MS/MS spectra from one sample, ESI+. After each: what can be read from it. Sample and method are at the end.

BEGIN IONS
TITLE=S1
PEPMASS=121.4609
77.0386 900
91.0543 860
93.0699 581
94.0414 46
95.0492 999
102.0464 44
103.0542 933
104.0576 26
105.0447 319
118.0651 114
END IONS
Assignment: No annotation. tR 134 s.

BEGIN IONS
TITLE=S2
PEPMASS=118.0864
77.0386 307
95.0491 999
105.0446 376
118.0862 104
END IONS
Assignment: Tentative composition C5H12NO2+. Some main peaks are unassigned, so the spectrum may be mixed. tR 134 s.

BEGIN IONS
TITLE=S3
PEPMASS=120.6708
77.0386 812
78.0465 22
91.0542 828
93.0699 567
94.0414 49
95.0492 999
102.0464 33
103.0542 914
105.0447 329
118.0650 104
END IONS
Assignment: Unassigned. tR 134 s.

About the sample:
MS platform: Thermo Fusion
Run type: standard
Material: metabolite standards
Method: positive ion mode
Study: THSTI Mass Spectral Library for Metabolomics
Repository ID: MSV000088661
